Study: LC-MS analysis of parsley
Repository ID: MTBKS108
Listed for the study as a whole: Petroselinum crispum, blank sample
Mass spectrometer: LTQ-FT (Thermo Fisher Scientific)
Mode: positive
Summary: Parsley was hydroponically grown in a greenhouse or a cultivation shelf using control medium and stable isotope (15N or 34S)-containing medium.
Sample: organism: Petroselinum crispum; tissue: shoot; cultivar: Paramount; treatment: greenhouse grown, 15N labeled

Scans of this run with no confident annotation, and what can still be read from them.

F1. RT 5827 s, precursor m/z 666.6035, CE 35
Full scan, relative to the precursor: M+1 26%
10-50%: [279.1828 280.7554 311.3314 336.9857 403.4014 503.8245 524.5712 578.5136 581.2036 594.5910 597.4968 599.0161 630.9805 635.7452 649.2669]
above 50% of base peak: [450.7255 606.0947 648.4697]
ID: Tentative composition C41H80NO5+. A better scan would help confirm this. Some main peaks are unassigned, so the spectrum may be mixed.

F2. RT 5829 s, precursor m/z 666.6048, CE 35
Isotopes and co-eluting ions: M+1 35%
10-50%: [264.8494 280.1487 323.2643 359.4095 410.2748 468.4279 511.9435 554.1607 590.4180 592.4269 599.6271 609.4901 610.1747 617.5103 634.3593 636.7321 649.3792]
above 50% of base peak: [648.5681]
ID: Tentative composition C41H80NO5+. A better scan would help confirm this. Some main peaks are unassigned, so the spectrum may be mixed.

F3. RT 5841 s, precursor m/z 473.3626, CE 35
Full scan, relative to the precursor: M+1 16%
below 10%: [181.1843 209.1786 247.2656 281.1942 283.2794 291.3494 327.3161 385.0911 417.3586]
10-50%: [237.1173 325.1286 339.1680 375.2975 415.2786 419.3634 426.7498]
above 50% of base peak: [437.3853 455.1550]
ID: Tentative composition C30H49O4+. A better scan would help confirm this. Some main peaks are unassigned, so the spectrum may be mixed.

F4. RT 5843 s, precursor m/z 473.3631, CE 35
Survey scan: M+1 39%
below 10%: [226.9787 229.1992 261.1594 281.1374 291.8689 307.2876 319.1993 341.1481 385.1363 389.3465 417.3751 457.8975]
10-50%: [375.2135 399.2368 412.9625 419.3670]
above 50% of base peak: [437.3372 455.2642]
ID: Tentative composition C30H49O4+. A better scan would help confirm this. Some main peaks are unassigned, so the spectrum may be mixed.

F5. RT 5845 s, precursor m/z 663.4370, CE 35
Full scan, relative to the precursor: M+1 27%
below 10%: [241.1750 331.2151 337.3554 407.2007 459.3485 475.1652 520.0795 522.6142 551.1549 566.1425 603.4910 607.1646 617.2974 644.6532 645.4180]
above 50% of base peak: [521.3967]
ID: Ranked ion formulas (unconfirmed): C40H59N2O6+ (score 0.09, explains 38%).

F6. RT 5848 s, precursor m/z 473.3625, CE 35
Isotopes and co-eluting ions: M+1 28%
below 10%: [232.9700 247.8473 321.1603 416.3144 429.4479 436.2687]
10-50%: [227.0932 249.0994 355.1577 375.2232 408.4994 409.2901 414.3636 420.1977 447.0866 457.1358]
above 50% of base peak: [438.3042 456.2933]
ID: Tentative composition C30H49O4+. A better scan would help confirm this. Some main peaks are unassigned, so the spectrum may be mixed.

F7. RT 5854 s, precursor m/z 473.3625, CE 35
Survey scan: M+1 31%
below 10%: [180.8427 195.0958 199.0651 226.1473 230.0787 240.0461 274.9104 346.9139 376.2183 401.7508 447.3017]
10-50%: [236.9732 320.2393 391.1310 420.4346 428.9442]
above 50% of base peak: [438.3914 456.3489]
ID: Tentative composition C30H49O4+. Some main peaks are unassigned, so the spectrum may be mixed.

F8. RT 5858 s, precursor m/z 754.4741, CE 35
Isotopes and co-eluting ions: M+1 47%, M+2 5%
below 10%: [353.0918 403.1944 489.4744 602.3730 617.2736 623.5646 634.0187 639.3920 [C38H55O8+ loss of C2H13NO4] 679.7522 737.2525]
10-50%: [297.3135 335.3509 379.3802 539.4321 [C32H59O6+] 575.1710 592.3775 [C37H52O6+•] 736.3939]
above 50% of base peak: [557.3834 [C34H53O6+ loss of C6H15NO6]]
ID: Tentative composition C40H68NO12+. Confidence 0.54.

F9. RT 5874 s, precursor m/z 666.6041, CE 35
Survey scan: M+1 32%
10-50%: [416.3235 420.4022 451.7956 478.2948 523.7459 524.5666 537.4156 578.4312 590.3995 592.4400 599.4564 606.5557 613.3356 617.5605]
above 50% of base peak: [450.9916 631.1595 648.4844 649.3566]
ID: Tentative composition C41H80NO5+. A better scan would help confirm this. Some main peaks are unassigned, so the spectrum may be mixed.

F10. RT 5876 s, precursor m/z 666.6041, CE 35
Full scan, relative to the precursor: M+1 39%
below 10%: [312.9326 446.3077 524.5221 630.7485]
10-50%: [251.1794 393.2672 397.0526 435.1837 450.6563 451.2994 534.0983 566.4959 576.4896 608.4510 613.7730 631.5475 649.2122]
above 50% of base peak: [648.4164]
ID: Tentative composition C41H80NO5+. A better scan would help confirm this. Some main peaks are unassigned, so the spectrum may be mixed.

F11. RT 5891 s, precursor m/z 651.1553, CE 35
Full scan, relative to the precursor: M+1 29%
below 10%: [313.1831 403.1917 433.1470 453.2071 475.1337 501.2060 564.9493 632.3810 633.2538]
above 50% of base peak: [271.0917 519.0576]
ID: Ranked ion formulas (unconfirmed): C21H37N2O17P2+ (score 0.32, explains 84%).

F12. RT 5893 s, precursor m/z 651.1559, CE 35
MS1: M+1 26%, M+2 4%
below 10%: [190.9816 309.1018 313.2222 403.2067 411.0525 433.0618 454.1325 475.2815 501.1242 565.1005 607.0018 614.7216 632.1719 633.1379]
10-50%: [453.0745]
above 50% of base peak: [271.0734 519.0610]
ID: Ranked ion formulas (unconfirmed): C21H37N2O17P2+ (score 0.35, explains 83%).

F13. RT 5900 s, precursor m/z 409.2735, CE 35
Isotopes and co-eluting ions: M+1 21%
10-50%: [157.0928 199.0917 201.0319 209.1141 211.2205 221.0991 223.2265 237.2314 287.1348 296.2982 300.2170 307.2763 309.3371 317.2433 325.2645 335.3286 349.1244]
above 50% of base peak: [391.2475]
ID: Tentative composition C27H37O3+. Some main peaks are unassigned, so the spectrum may be mixed.

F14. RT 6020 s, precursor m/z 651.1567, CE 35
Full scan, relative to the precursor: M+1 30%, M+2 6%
below 10%: [313.2241 403.0754 433.0392 [C19H13O12+] 453.1171 475.1949 501.1342 565.1929 632.4600 633.3853]
above 50% of base peak: [271.0665 [C8H15O10+] 519.1041]
ID: Tentative composition C29H31O17+. Confidence 0.57.
Ranked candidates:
Malonylapiin, O=C(O)CC(=O)OCC1OC(Oc2cc(O)c3c(=O)cc(-c4ccc(O)cc4)oc3c2)C(OC2OCC(O)(CO)C2O)C(O)C1O as [M+H]+ (10%)
O=C(O)CC(=O)OCC1OC(Oc2cc3c(O)cc(O)cc3[o+]c2-c2ccc(O)cc2)C(OC2OCC(O)C(O)C2O)C(O)C1O as [M]+ (5%)
not listed (85%)

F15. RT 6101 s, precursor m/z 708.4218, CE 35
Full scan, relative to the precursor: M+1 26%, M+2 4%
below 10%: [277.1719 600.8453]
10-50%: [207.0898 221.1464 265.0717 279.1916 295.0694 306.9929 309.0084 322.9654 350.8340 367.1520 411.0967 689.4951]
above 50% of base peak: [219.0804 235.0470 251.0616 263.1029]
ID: Not annotated.
